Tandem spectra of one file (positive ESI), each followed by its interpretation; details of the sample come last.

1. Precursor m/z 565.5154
95.088 50
109.104 16
121.100 42 C9H13+
135.118 23 C10H15+
139.111 25 C9H15O+
149.135 15
153.127 20 C10H17O+
163.149 25 C12H19+
167.144 17
177.164 30 C13H21+
191.176 20
195.173 21 C13H23O+
247.240 87 C18H31+
248.246 18
265.254 100 C18H33O+
266.255 45
529.495 18 C36H65O2+ (loss of 2 H2O)
563.433 19
Best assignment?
The ion is C36H69O4+. This scan alone may not settle the call. Estimated probability 0.94. tR 455 s.

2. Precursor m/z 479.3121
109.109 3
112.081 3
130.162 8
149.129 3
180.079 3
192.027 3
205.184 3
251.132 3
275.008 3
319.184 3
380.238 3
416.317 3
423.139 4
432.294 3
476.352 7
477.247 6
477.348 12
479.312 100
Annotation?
Best ion formula, uncertain: C24H48O7P+. Another ion of the same compound would help confirm this. tR 457 s.

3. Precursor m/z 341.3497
130.159 31 C8H20N+
131.164 3
158.191 4 C10H24N+
173.163 2
186.221 62 C12H28N+
187.223 9
229.229 2
341.350 100 C21H45N2O+ (precursor)
What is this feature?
[M+H]+ of C21H44N2O; probably 1-dodecyl-3-octylurea, CCCCCCCCCCCCNC(=O)NCCCCCCCC or a near isomer. Class: Organic carbonic acids and derivatives. Estimated probability 0.74. tR 467 s.
Possible structures for C21H44N2O [M+H]+ (probability): 1-dodecyl-3-octylurea, CCCCCCCCCCCCNC(=O)NCCCCCCCC 0.74; 1-dodecyl-3-(2,2,3,3-tetramethylbutyl)urea, CCCCCCCCCCCCNC(=O)NCC(C)(C)C(C)(C)C 0.03; other 0.23

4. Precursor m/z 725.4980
184.075 5
251.126 14 C14H19O4+
287.131 3
301.131 2
341.344 4
361.309 3
363.249 34
363.332 18
364.251 10
364.331 5
365.219 2
365.261 2
383.247 5
384.253 2
385.234 100 C24H33O4+
386.237 25
387.235 3
387.286 3
What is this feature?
Best ion formula, uncertain: C44H69O8+. Another ion of the same compound would help confirm this. Estimated probability 0.89. tR 470 s.

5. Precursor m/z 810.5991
146.983 37 C4H4O4P+
184.074 100
185.075 4
186.078 4
207.996 8
413.269 3
417.338 3
418.334 2
605.514 4 C38H69O5+
605.547 6 C39H73O4+
606.555 4
627.528 14
628.537 6 C37H75NO4P+
751.513 7
752.535 4
808.555 2
808.591 3
810.596 11 C46H85NO8P+ (precursor)
Which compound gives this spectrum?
Probably PC 38:4, C46H84NO8P, as [M+H]+. This scan alone may not settle the call. Estimated probability 0.87. tR 486 s.

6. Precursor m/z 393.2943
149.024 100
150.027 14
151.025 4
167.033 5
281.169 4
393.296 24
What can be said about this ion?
C22H42NaO4+; most likely C22H42O4 as [M+Na]+. No structure assigned. tR 489 s.

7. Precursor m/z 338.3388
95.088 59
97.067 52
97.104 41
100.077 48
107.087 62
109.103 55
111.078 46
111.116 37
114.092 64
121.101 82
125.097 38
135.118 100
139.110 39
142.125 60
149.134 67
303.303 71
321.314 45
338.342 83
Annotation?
The ion is C22H44NO+. This scan alone may not settle the call. Some main peaks are unassigned, so the spectrum may be mixed. tR 494 s.

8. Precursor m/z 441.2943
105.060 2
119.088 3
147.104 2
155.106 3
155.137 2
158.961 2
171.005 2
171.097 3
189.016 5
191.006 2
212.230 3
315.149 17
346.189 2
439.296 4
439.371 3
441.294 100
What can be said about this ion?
The ion is C26H42NaO4+. This scan alone may not settle the call. tR 507 s.

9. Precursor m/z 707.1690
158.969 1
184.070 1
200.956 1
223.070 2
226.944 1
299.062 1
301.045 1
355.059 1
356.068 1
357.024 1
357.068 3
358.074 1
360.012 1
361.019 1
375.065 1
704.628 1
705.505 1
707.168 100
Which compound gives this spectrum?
Reads as siloxane background ion. This scan alone may not settle the call. Estimated probability 0.93. tR 512 s.

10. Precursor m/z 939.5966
459.378 1
473.399 1 C31H53O3+
489.368 1
503.408 1 C32H55O4+
505.415 1
517.423 1 C33H57O4+
661.417 1
662.414 1
937.583 2
939.598 100 C51H88O13P+ (precursor)
Best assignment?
Best ion formula, uncertain: C51H88O13P+. This scan alone may not settle the call. Estimated probability 0.70. tR 515 s.

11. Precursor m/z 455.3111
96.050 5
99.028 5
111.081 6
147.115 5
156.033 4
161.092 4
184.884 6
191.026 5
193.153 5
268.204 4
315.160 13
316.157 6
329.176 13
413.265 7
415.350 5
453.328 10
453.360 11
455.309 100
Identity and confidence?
Best ion formula, uncertain: C27H44NaO4+. This scan alone may not settle the call. tR 515 s.

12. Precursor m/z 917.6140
219.172 12
259.163 13
415.174 100 C23H27O7+
416.173 26
471.235 77 C27H35O7+
472.241 21
473.241 8
527.299 80 C31H43O7+
528.305 31
563.221 23
581.233 23 C32H37O10+
582.238 9
619.288 19 C36H43O9+
620.295 7
637.302 8 C36H45O10+
675.354 15 C40H51O9+
731.420 13 C44H59O9+
732.428 7
What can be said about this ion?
Tentatively CC(C)(C)c1cc(CCC(=O)OCC(CO)(COC(=O)CCc2cc(C(C)(C)C)c(O)c(C(C)(C)C)c2)COC(=O)CCc2cc(C(C)(C)C)c(O)c(C(C)(C)C)c2)cc(C(C)(C)C)c1O (C56H84O10, [M+H]+). This scan alone may not settle the call. Estimated probability 0.63. tR 516 s.
Possible structures for C56H84O10 [M+H]+ (probability): CC(C)(C)c1cc(CCC(=O)OCC(CO)(COC(=O)CCc2cc(C(C)(C)C)c(O)c(C(C)(C)C)c2)COC(=O)CCc2cc(C(C)(C)C)c(O)c(C(C)(C)C)c2)cc(C(C)(C)C)c1O 0.63; other 0.37

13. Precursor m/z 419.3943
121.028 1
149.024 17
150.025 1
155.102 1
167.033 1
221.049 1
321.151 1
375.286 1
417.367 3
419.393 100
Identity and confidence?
The ion is C25H52N2NaO+. Another ion of the same compound would help confirm this. tR 518 s.

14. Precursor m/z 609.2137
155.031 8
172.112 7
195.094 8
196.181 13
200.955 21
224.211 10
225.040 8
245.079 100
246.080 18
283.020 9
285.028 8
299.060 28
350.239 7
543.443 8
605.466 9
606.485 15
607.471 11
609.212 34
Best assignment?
Reads as siloxane background ion. This scan alone may not settle the call. Estimated probability 0.93. tR 525 s.

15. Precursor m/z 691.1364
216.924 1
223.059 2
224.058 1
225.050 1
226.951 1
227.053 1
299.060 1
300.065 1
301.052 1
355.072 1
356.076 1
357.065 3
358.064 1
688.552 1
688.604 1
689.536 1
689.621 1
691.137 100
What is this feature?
Reads as inorganic or metal-containing ion. This scan alone may not settle the call. Estimated probability 0.73. tR 545 s.

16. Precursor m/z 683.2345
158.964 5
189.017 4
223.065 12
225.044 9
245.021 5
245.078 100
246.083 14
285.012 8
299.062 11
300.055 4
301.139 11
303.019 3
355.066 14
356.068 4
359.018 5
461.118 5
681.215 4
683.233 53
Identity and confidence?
Reads as siloxane background ion. This scan alone may not settle the call. Estimated probability 0.93. tR 546 s.

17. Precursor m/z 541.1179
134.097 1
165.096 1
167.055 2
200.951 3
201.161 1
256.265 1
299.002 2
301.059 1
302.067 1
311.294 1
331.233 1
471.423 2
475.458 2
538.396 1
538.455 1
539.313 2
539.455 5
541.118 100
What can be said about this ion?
Reads as siloxane background ion. This scan alone may not settle the call. Estimated probability 0.93. tR 556 s.

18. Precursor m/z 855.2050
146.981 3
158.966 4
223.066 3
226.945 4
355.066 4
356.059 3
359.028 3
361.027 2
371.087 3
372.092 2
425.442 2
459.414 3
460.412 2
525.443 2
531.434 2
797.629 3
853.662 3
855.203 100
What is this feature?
Best ion formula, uncertain: C42H40NaO18+. This scan alone may not settle the call. tR 557 s.

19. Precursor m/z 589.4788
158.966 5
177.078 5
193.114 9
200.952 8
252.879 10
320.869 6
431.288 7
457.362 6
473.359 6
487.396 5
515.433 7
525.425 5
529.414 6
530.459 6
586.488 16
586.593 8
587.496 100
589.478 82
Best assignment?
Best ion formula, uncertain: C35H66NaO5+. This scan alone may not settle the call. tR 560 s.

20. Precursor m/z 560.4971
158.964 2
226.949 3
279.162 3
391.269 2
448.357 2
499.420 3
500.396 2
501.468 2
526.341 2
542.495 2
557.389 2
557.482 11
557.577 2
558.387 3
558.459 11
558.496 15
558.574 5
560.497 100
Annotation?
Best ion formula, uncertain: C36H66NO3+. This scan alone may not settle the call. tR 560 s.

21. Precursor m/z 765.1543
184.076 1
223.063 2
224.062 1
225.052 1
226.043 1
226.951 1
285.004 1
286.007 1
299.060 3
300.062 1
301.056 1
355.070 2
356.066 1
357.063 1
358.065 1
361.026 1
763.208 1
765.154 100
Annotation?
Reads as siloxane background ion. Estimated probability 0.95. tR 570 s.

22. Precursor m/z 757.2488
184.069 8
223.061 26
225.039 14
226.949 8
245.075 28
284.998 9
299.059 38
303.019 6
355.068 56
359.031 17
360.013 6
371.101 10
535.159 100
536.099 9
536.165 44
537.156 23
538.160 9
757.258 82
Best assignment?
Reads as siloxane background ion. Estimated probability 0.95. tR 571 s.

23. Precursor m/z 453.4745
186.221 27 C12H28N+
187.225 4
214.252 22 C14H32N+
215.256 3
229.224 1
242.283 24 C16H36N+
243.287 4
257.259 1
285.289 1
453.474 100 C29H61N2O+ (precursor)
Which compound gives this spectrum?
[M+H]+ of C29H60N2O; probably 1-dodecyl-3-hexadecylurea, CCCCCCCCCCCCCCCCNC(=O)NCCCCCCCCCCCC or a near isomer. Estimated probability 0.74. tR 572 s.
Possible structures for C29H60N2O [M+H]+ (probability): 1-dodecyl-3-hexadecylurea, CCCCCCCCCCCCCCCCNC(=O)NCCCCCCCCCCCC 0.74; other 0.26

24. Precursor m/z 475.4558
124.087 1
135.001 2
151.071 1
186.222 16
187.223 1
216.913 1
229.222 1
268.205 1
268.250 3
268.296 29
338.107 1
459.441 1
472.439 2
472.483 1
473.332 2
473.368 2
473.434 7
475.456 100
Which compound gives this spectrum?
The ion is C29H60N2NaO+. Another ion of the same compound would help confirm this. tR 574 s.

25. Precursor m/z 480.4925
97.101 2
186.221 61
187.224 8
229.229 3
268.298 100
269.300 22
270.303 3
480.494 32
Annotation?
C31H63N2O+; most likely C31H62N2O as [M+H]+. No structure assigned. The selected precursor is its M+1 isotope peak. Estimated probability 0.80. tR 574 s.

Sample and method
Source given for the study: animalia
Mass spectrometer: maXis
Preparation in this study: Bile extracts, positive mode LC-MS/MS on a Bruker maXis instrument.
Material: bile
Method: positive mode LC-MS/MS, maXis
Data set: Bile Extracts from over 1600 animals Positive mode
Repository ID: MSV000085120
